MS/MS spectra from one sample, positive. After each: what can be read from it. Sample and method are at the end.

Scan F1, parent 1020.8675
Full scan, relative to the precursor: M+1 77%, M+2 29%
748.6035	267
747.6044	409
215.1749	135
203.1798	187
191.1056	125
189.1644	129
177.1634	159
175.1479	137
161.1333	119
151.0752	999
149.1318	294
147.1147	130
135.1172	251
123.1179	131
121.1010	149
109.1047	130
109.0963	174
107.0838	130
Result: By mass alone: 161.1333 C12H17+. It comes off at 582 s. CE 20.

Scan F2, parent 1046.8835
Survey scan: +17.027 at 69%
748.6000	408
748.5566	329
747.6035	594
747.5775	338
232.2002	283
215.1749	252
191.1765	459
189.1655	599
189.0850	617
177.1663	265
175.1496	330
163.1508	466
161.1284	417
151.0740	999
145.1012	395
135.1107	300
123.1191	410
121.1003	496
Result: By mass alone: 145.1012 C11H13+. It comes off at 582 s. CE 20.

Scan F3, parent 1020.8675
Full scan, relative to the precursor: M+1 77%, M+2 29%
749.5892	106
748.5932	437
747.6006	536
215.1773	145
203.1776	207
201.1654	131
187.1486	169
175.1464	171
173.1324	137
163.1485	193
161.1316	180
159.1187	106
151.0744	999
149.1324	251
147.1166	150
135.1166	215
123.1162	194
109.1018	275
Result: By mass alone: 173.1324 C13H17+, 163.1485 C12H19+, 147.1166 C11H15+, 109.1018 C8H13+. It comes off at 583 s. CE 20.

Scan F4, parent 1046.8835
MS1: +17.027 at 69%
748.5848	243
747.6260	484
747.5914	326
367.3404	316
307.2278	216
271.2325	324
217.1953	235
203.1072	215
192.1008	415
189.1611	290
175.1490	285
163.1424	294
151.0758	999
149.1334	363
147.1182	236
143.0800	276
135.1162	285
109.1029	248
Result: No confident match or formula. It comes off at 583 s. CE 20.

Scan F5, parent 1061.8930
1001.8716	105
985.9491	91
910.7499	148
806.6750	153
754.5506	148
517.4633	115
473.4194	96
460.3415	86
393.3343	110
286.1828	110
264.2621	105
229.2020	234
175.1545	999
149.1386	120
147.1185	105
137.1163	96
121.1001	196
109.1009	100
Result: By mass alone: 109.1009 C8H13+. It comes off at 584 s. CE 20.

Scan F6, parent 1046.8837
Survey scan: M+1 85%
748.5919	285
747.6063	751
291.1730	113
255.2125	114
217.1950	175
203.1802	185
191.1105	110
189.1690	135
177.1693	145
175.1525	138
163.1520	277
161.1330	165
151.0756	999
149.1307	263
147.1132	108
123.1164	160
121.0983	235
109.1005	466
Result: By mass alone: 161.1330 C12H17+. It comes off at 584 s. CE 20.

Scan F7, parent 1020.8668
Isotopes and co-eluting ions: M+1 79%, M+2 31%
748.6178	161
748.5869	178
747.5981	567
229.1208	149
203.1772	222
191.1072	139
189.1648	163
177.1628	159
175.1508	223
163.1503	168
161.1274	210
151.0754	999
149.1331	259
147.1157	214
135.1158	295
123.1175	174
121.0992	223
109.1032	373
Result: Unknown. It comes off at 584 s. CE 20.

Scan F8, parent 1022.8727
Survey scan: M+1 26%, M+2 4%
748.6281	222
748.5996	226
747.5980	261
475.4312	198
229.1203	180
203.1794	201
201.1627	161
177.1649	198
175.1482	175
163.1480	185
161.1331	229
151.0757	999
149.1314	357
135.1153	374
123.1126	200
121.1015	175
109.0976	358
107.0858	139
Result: By mass alone: 163.1480 C12H19+, 161.1331 C12H17+, 107.0858 C8H11+. It comes off at 584 s. CE 20.

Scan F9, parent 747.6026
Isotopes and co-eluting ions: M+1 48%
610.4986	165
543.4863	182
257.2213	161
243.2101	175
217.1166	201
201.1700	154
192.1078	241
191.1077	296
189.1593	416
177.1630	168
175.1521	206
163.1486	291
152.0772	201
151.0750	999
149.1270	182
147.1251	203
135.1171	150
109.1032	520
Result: By mass alone: 163.1486 C12H19+, 147.1251 C5H15N4O+. It comes off at 585 s. CE 20.

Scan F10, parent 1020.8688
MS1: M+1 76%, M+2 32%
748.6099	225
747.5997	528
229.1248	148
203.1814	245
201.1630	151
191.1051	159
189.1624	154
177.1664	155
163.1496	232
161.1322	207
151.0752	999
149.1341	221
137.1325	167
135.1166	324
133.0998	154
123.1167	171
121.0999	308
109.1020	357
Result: By mass alone: 161.1322 C12H17+, 137.1325 C10H17+, 109.1020 C8H13+. It comes off at 585 s. CE 20.

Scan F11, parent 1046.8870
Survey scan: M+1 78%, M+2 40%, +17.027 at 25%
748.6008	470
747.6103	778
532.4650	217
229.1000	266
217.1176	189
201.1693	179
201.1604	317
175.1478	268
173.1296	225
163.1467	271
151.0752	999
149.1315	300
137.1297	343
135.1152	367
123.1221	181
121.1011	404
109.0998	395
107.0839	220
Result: Unknown. It comes off at 585 s. CE 20.

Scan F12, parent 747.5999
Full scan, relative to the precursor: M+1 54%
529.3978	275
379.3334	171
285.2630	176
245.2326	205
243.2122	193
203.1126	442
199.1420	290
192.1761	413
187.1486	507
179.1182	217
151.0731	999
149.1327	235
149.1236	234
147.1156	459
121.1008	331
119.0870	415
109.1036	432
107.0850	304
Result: By mass alone: 107.0850 C8H11+. It comes off at 586 s. CE 20.

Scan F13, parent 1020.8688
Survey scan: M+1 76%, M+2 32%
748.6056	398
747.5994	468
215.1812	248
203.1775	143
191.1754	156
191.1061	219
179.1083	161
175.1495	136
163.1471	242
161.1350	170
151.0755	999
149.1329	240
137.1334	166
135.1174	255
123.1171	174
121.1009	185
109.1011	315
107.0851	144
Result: By mass alone: 137.1334 C10H17+, 109.1011 C8H13+, 107.0851 C8H11+. It comes off at 586 s. CE 20.

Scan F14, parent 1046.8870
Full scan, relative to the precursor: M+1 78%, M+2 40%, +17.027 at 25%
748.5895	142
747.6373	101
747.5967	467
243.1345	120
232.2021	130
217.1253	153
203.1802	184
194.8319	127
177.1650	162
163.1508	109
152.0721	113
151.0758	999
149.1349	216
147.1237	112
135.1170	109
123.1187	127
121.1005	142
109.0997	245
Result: By mass alone: 147.1237 C5H15N4O+. It comes off at 586 s. CE 20.

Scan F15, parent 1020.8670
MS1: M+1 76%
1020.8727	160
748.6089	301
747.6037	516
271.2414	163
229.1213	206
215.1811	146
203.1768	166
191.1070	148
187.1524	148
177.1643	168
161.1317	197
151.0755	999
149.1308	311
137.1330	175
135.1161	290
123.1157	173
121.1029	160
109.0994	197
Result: By mass alone: 137.1330 C10H17+. It comes off at 587 s. CE 20.

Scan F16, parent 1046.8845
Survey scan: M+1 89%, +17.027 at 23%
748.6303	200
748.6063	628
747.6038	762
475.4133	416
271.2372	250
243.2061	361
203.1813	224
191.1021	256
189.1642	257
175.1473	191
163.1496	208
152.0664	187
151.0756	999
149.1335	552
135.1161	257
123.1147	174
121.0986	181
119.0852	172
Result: By mass alone: 119.0852 C9H11+. It comes off at 587 s. CE 20.

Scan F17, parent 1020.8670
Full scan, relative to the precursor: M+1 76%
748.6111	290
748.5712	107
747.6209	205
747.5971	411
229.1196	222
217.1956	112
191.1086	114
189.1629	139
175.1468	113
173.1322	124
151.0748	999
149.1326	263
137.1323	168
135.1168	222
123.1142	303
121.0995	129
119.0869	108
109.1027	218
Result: By mass alone: 173.1322 C13H17+, 137.1323 C10H17+. It comes off at 587 s. CE 20.

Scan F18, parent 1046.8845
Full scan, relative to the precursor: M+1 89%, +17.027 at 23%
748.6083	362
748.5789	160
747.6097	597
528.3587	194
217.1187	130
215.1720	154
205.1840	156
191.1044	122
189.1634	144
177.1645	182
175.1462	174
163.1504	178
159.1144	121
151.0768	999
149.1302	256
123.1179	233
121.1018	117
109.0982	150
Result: No annotation. It comes off at 587 s. CE 20.

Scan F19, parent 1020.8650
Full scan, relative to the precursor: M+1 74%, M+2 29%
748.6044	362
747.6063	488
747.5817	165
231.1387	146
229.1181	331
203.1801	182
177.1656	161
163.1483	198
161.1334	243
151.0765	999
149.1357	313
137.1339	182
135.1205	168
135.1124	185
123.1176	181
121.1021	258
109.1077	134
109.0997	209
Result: By mass alone: 163.1483 C12H19+, 161.1334 C12H17+, 151.0765 C9H11O2+. It comes off at 588 s. CE 20.

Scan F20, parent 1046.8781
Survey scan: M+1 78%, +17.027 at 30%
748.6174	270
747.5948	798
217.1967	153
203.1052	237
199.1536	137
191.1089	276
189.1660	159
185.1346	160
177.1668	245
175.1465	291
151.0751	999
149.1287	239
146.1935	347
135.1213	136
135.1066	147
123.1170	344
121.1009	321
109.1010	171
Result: By mass alone: 109.1010 C8H13+. It comes off at 588 s. CE 20.

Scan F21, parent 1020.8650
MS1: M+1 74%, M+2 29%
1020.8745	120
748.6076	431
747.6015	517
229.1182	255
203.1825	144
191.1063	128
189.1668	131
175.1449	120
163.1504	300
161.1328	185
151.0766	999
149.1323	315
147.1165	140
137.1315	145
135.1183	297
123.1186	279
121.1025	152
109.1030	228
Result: By mass alone: 161.1328 C12H17+, 151.0766 C9H11O2+, 147.1165 C11H15+. It comes off at 589 s. CE 20.

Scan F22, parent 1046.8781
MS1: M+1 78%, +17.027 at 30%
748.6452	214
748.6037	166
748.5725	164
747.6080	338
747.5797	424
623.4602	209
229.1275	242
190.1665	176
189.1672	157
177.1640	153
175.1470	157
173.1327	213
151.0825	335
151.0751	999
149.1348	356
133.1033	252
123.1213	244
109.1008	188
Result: By mass alone: 173.1327 C13H17+, 109.1008 C8H13+. It comes off at 589 s. CE 20.

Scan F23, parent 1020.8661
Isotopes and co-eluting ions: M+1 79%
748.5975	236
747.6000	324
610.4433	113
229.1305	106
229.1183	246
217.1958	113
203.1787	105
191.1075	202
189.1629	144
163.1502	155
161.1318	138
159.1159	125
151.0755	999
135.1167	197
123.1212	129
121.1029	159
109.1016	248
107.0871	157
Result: By mass alone: 109.1016 C8H13+. It comes off at 589 s. CE 20.

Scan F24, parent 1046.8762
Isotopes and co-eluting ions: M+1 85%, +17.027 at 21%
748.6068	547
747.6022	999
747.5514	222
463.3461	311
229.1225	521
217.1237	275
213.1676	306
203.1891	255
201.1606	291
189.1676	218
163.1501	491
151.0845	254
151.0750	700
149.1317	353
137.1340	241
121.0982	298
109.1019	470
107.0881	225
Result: By mass alone: 109.1019 C8H13+. It comes off at 590 s. CE 20.

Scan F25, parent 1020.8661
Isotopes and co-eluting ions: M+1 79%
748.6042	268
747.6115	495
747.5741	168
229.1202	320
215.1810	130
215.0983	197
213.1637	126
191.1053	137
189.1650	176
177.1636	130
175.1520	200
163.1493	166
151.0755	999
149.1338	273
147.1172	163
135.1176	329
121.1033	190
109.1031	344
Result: By mass alone: 163.1493 C12H19+, 147.1172 C11H15+. It comes off at 590 s. CE 20.

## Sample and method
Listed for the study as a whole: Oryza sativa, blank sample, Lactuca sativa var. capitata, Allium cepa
Acquired on: Waters Xevo G2 Q-Tof
This injection: tissue: leaf; organism: Laurus nobilis
Project: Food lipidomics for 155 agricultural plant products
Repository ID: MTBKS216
